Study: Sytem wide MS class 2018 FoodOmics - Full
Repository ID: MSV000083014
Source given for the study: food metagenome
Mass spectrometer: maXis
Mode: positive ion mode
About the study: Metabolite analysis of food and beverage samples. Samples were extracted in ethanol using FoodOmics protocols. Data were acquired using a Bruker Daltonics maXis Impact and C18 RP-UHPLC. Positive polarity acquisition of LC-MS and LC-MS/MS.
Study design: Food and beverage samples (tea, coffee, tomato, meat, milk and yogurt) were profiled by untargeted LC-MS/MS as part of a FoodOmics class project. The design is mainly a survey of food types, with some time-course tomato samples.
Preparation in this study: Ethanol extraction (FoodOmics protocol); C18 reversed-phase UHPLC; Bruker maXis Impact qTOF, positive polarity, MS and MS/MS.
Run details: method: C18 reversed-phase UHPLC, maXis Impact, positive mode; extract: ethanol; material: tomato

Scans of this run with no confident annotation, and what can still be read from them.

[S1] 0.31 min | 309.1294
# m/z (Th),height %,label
72.081,42,C4H10N+
76.022,9,
84.045,10,C4H6NO+
116.016,9,
118.087,100,C5H12NO2+
119.089,7,
130.050,12,C5H8NO3+
142.033,14,
144.011,6,
162.022,16,
Assignment: Ion C11H21N2O8+, likely [M+H]+ of C11H20N2O8; structure open. Class: Carboxylic acids and derivatives. A better scan would help confirm this. (p = 0.90).
Structure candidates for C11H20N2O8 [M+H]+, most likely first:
NC(=O)CCC(NCC(=O)C(O)C(O)C(O)CO)C(=O)O (0.41)
NC(=O)CCC(NC(C=O)C(O)C(O)C(O)CO)C(=O)O (in silico) (0.03)
none of these (0.56)

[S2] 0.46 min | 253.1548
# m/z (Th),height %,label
72.082,5,
117.034,5,C8H5O+
123.044,100,C7H7O2+ (piece *Cc1ccc(O)c(O)c1)
124.048,5,
135.044,13,C8H7O2+
137.060,6,C8H9O2+ (piece *CCc1ccc(O)c(O)c1)
145.029,7,
163.039,33,
165.055,18,C9H9O3+ (piece *C(=O)CCc1ccc(O)c(O)c1)
236.128,18,C13H18NO3+
Assignment: Likely N-(4-aminobutyl)-3-(3,4-dihydroxyphenyl)propanimidic acid, NCCCCNC(=O)CCc1ccc(O)c(O)c1 (C13H20N2O3, [M+H]+). Class: Phenols. (p = 0.72).
Structure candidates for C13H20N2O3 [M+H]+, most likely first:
N-(4-aminobutyl)-3-(3,4-dihydroxyphenyl)propanimidic acid, NCCCCNC(=O)CCc1ccc(O)c(O)c1 (0.72)
none of these (0.28)

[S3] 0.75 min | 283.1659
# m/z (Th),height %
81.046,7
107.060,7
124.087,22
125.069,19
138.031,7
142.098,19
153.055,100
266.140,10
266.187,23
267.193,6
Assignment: Losses from the precursor: NH3 to 266.140. By mass alone: 124.087 C6H10N3+, 107.060 C6H7N2+.

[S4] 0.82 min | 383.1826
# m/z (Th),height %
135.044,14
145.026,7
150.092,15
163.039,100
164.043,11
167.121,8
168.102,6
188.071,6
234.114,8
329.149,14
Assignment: By mass alone: 168.102 C9H14NO2+, 150.092 C9H12NO+.

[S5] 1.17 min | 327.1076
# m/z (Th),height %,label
119.049,17,C8H7O+
147.044,100,C9H7O2+
148.047,8,
165.055,19,C9H9O3+
Assignment: Likely Coumaroyl Hexoside, O=C(C=Cc1ccc(O)cc1)OC1OC(CO)C(O)C(O)C1O or a close isomer (C15H18O8, [M+H]+). Class: Cinnamic acids and derivatives. (p = 0.80).
Structure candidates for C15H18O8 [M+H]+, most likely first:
Coumaroyl Hexoside, O=C(C=Cc1ccc(O)cc1)OC1OC(CO)C(O)C(O)C1O (0.29)
O=C(O)C=Cc1ccc(OC2OC(CO)C(O)C(O)C2O)cc1 (0.07)
O=C(C=Cc1ccccc1O)OC1OC(CO)C(O)C(O)C1O (0.04)
O=C(C=Cc1ccc(O)cc1)OCC1OC(O)C(O)C(O)C1O (0.03)
O=c1ccc2c(o1)CC(OC1OC(CO)C(O)C(O)C1O)C=C2 (0.03)
none of these (0.54)

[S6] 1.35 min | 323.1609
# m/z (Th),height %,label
117.033,16,C8H5O+
130.086,4,
135.042,4,
144.081,4,C10H10N+
145.028,80,C9H5O2+
146.033,8,
149.060,14,C9H9O2+
163.040,13,C9H7O3+
177.055,100,C10H9O3+
178.058,8,
Assignment: Ion C16H23N2O5+, likely [M+H]+ of C16H22N2O5; structure open. (p = 0.79)

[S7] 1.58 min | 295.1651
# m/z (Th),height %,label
119.049,32,C8H7O+
120.080,6,
144.081,9,C10H10N+
147.045,100,C9H7O2+
175.038,45,
176.043,13,
179.070,8,C10H11O3+
207.066,47,C11H11O4+
208.069,5,
Assignment: Tentatively Sinapoylputrescine, COc1cc(C=CC(=O)NCCCCN)cc(OC)c1O or a related isomer (C15H22N2O4, [M+H]+). (p = 0.52).
Structure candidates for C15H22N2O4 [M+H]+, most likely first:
Sinapoylputrescine, COc1cc(C=CC(=O)NCCCCN)cc(OC)c1O (0.45)
none of these (0.55)

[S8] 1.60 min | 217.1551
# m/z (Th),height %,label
84.044,65,C4H6NO+
88.111,9,C5H14N+
102.056,9,
130.050,42,C5H8NO3+
143.071,19,C7H11O3+
144.080,100,
145.087,5,
171.149,7,C9H19N2O+
172.136,6,
200.129,58,C10H18NO3+
Assignment: Ion C10H21N2O3+, likely [M+H]+ of C10H20N2O3; structure open. Class: Carboxylic acids and derivatives. (p = 0.97).
Structure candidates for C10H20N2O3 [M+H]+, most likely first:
2-amino-5-oxo-5-(pentylamino)pentanoic acid, CCCCCNC(=O)CCC(N)C(=O)O (0.18)
2-amino-5-(2-methylbutylamino)-5-oxopentanoic acid, CCC(C)CNC(=O)CCC(N)C(=O)O (in silico) (0.07)
CC(C)CCNC(=O)CCC(N)C(=O)O (in silico) (0.05)
none of these (0.70)

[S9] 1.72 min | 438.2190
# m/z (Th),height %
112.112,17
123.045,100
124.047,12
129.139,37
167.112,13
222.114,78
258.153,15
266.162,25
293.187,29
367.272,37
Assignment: By mass alone: 123.045 C7H7O2+, 112.112 C7H14N+.

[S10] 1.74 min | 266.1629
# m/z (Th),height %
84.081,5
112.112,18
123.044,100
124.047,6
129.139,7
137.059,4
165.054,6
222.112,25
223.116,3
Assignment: By mass alone: 129.139 C7H17N2+, 112.112 C7H14N+.

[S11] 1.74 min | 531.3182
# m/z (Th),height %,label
112.112,2,
123.044,5,C7H7O2+ (piece *Cc1ccc(O)c(O)c1)
129.137,3,
165.055,5,C9H9O3+ (piece *C(=O)CCc1ccc(O)c(O)c1)
222.113,100,C12H16NO3+ (piece *CCCNC(=O)CCc1ccc(O)c(O)c1)
223.116,15,
293.186,84,C16H25N2O3+ (piece *CCCCNCCCNC(=O)CCc1ccc(O)c(O)c1)
294.190,17,
367.271,2,
531.318,56,C28H43N4O6+ (precursor)
Assignment: Likely Kukoamine A, O=C(CCc1ccc(O)c(O)c1)NCCCNCCCCNCCCNC(=O)CCc1ccc(O)c(O)c1 (C28H42N4O6, [M+H]+). Class: Phenols. (p = 0.80).
Structure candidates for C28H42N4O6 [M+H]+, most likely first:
Kukoamine A, O=C(CCc1ccc(O)c(O)c1)NCCCNCCCCNCCCNC(=O)CCc1ccc(O)c(O)c1 (0.80)
Kukoamine B, NCCCN(CCCCNCCCNC(=O)CCc1ccc(O)c(O)c1)C(=O)CCc1ccc(O)c(O)c1 (0.14)
none of these (0.06)

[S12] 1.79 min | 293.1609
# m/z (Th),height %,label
114.103,4,
117.034,3,
135.044,10,C8H7O2+
145.028,11,C9H5O2+
163.039,100,C9H7O3+
164.042,9,
233.129,3,
234.112,4,
293.161,5,C14H21N4O3+ (precursor)
Assignment: Tentatively Caffeoylagmatine, NC(N)=NCCCCNC(=O)C=Cc1ccc(O)c(O)c1 (C14H20N4O3, [M+H]+). Class: Cinnamic acids and derivatives. (p = 0.54).
Structure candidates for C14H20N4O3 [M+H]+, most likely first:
Caffeoylagmatine, NC(N)=NCCCCNC(=O)C=Cc1ccc(O)c(O)c1 (0.54)
NCCCCN=C(N)NC(=O)C=Cc1ccc(O)c(O)c1 (0.04)
none of these (0.42)

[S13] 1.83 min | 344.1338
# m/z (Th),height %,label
85.028,6,C4H5O2+
119.049,12,C8H7O+
135.044,14,C8H7O2+
145.029,13,C9H5O2+
147.044,100,C9H7O2+
148.048,6,
163.039,78,C9H7O3+
164.042,11,
165.054,22,
181.050,6,C9H9O4+
Assignment: Ion C15H22NO8+, likely [M+NH4]+ of C15H18O8; structure open. (p = 0.90)

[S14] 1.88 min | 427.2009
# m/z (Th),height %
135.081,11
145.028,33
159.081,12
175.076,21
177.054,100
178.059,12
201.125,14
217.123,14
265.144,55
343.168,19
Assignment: By mass alone: 135.081 C9H11O+.

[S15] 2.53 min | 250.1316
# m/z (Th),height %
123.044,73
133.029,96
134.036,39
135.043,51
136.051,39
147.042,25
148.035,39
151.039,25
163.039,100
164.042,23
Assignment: Not annotated.

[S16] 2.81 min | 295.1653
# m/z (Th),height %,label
91.055,6,C7H7+
119.049,31,C8H7O+
147.044,59,C9H7O2+
148.048,6,
157.040,3,
175.039,100,
176.042,9,
179.071,8,C10H11O3+
207.065,90,C11H11O4+
208.069,8,
Assignment: Ion formula C15H23N2O4+; adduct and structure open. (p = 0.99)

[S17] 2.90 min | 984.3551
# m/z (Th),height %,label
125.059,8,C7H9O2+
142.086,39,C7H12NO2+
160.097,95,C7H14NO3+
161.099,10,
177.054,100,C10H9O3+
178.057,14,
322.152,34,
339.109,23,C16H19O8+
340.109,8,
984.359,30,C41H62NO26+ (precursor)
Assignment: Ion formula probably C41H62NO26+. (p = 0.57)

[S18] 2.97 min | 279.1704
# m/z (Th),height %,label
89.040,3,
117.034,21,C8H5O+
134.036,3,
145.028,85,C9H5O2+
146.031,4,
147.043,10,C9H7O2+ coumaroyl acylium
148.045,3,
149.059,19,C9H9O2+ (piece *C=Cc1ccc(O)c(OC)c1)
177.055,100,C10H9O3+ feruloyl acylium
178.053,3,
Assignment: Likely Feruloylcadaverine, COc1cc(C=CC(=O)NCCCCCN)ccc1O (C15H22N2O3, [M+H]+). (p = 0.72).
Structure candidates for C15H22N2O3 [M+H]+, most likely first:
Feruloylcadaverine, COc1cc(C=CC(=O)NCCCCCN)ccc1O (0.72)
none of these (0.28)

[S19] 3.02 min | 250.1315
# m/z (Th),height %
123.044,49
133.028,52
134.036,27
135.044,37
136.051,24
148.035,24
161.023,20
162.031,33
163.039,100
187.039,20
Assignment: Not annotated.

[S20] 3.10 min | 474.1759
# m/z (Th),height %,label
123.046,4,
145.028,30,C9H5O2+
146.031,4,
149.058,3,
165.055,6,C9H9O3+
177.054,100,C10H9O3+
178.059,14,
222.113,52,C12H16NO3+
223.116,5,
312.125,6,
Assignment: Ion C24H28NO9+, likely [M+H]+ of C24H27NO9; structure open. (p = 0.76)

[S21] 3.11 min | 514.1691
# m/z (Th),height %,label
135.117,6,C10H15+
177.052,5,C8H10NaO3+
352.119,37,C20H18NO5+
353.113,10,
514.168,100,C24H29NNaO10+ (precursor)
Assignment: Ion formula probably C24H29NNaO10+. (p = 0.60)

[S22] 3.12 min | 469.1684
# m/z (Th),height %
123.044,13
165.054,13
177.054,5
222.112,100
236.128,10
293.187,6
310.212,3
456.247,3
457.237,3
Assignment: Ion formula C20H30NaO11+; adduct and structure open. Another ion of the same compound would help confirm this. Much of the strong signal is not assigned to this ion.

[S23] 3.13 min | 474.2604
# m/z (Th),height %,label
123.044,10,C7H7O2+ (piece *Cc1ccc(O)c(O)c1)
165.055,11,C9H9O3+ (piece *C(=O)CCc1ccc(O)c(O)c1)
222.113,100,C12H16NO3+ (piece *CCCNC(=O)CCc1ccc(O)c(O)c1)
223.116,15,
236.128,9,C13H18NO3+ (piece *CCCCNC(=O)CCc1ccc(O)c(O)c1)
293.186,5,C16H25N2O3+
310.213,3,
456.250,2,
457.236,4,
474.260,63,C25H36N3O6+ (precursor)
Assignment: Likely Di-dihydrocaffeoyl spermidine, O=C(CCc1ccc(O)c(O)c1)NCCCCNCCCNC(=O)CCc1ccc(O)c(O)c1 (C25H35N3O6, [M+H]+). Class: Phenols. (p = 0.80).
Structure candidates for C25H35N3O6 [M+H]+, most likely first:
Di-dihydrocaffeoyl spermidine, O=C(CCc1ccc(O)c(O)c1)NCCCCNCCCNC(=O)CCc1ccc(O)c(O)c1 (0.80)
NCCCCN(CCCNC(=O)CCc1ccc(O)c(O)c1)C(=O)CCc1ccc(O)c(O)c1 (0.06)
NCCCNCCCCN(C(=O)CCc1ccc(O)c(O)c1)C(=O)CCc1ccc(O)c(O)c1 (0.03)
NCCCN(CCCCNC(=O)CCc1ccc(O)c(O)c1)C(=O)CCc1ccc(O)c(O)c1 (0.03)
none of these (0.08)

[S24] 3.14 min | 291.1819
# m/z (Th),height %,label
117.034,16,C8H5O+
119.049,17,C8H7O+
145.029,44,C9H5O2+
146.032,16,
147.044,100,C9H7O2+
177.056,43,
178.061,16,
218.117,11,C13H16NO2+
232.120,26,C13H16N2O2+•
247.141,21,
Assignment: Ion formula probably C15H23N4O2+. (p = 0.57).
Structure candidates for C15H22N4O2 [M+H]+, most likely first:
N=C(N)NCCCCCNC(=O)C=Cc1ccc(O)cc1 (in silico) (0.11)
none of these (0.89)

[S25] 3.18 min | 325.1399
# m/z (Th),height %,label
135.082,10,
145.075,4,C9H9N2+
147.092,8,C9H11N2+
173.072,9,C10H9N2O+
175.088,18,
191.082,100,C10H11N2O2+ (piece *n1c(=O)c(=O)[nH]c2cc(C)c(C)cc21)
192.084,13,
307.128,5,C15H19N2O5+
Assignment: Likely Quinoxalinedione + 2Methyl +, Cc1cc2[nH]c(=O)c(=O)n(CC(O)C(O)C(O)CO)c2cc1C (C15H20N2O6, [M+H]+). Class: Diazanaphthalenes. (p = 0.79).
Structure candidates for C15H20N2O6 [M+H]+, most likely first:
Quinoxalinedione + 2Methyl +, Cc1cc2[nH]c(=O)c(=O)n(CC(O)C(O)C(O)CO)c2cc1C (0.79)
Cc1cc2[nH]c(=O)c(=O)[nH]c2c(CC(O)C(O)C(O)CO)c1C (0.05)
none of these (0.16)

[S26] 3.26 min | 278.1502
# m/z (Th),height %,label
114.102,27,C5H12N3+
131.129,26,
133.029,72,C8H5O2+
137.059,23,C8H9O2+
145.028,34,C9H5O2+
150.067,27,C7H8N3O+
157.108,62,
177.055,100,C10H9O3+
221.059,33,
249.055,55,
Assignment: Ion formula probably C14H20N3O3+. (p = 0.53)

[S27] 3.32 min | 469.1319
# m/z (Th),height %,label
123.044,3,C7H7O2+
163.039,4,C9H7O3+
175.038,4,C10H7O3+
220.098,9,
222.114,6,
310.213,6,
317.085,33,C11H18NaO9+
318.088,5,
337.087,4,
469.131,100,C19H26NaO12+ (precursor)
Assignment: Likely Gaultherin, COC(=O)c1ccccc1OC1OC(COC2OCC(O)C(O)C2O)C(O)C(O)C1O or a close isomer (C19H26O12, [M+Na]+). Class: Organooxygen compounds. (p = 0.84).
Structure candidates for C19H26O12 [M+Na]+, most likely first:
Gaultherin, COC(=O)c1ccccc1OC1OC(COC2OCC(O)C(O)C2O)C(O)C(O)C1O (0.38)
none of these (0.62)

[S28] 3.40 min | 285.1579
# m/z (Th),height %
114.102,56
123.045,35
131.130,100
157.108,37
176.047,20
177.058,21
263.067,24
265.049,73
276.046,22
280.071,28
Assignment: By mass alone: 131.130 C5H15N4+, 114.102 C5H12N3+.

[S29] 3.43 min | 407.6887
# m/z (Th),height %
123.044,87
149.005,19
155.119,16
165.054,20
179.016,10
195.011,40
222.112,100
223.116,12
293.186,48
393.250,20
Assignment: By mass alone: 123.044 C7H7O2+.

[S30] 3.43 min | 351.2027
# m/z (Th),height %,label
91.054,4,
119.048,14,C8H7O+
136.075,14,C8H10NO+
146.059,4,
147.044,17,C9H7O2+
175.039,55,C10H7O3+
176.042,6,
207.066,100,C11H11O4+
208.070,5,
351.202,8,C17H27N4O4+ (precursor)
Assignment: Ion C17H27N4O4+, likely [M+H]+ of C17H26N4O4; structure open. Class: Cinnamic acids and derivatives. (p = 0.83).
Structure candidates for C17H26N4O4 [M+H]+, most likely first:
CNC(=N)NCCCCNC(=O)C=Cc1cc(OC)c(O)c(OC)c1 (in silico) (0.11)
none of these (0.89)

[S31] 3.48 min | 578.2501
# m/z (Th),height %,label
270.113,4,C16H16NO3+
293.081,7,C18H13O4+
309.076,13,C18H13O5+
311.091,17,C18H15O5+
312.097,4,
321.076,3,
337.071,100,C19H13O6+
338.074,22,
366.097,10,C20H16NO6+
472.140,11,
Assignment: Ion C31H36N3O8+, likely [M+H]+ of C31H35N3O8; structure open. (p = 0.76)

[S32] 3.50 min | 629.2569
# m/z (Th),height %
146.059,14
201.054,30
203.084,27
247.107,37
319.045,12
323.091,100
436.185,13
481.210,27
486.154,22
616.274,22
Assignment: No annotation.

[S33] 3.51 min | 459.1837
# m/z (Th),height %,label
191.034,35,C10H7O4+
211.130,10,C10H20NaO3+
219.028,28,C11H7O5+
236.055,16,
311.092,11,
373.183,29,C16H30NaO8+
397.184,13,C18H30NaO8+
415.195,88,C18H32NaO9+
416.201,19,
459.185,100,C19H32NaO11+ (precursor)
Assignment: Ion C19H32NaO11+, likely [M+Na]+ of C19H32O11; structure open. A better scan would help confirm this. (p = 0.84)

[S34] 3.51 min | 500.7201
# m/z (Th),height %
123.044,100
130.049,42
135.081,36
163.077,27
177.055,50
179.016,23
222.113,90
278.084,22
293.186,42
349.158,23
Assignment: By mass alone: 135.081 C9H11O+, 123.044 C7H7O2+.
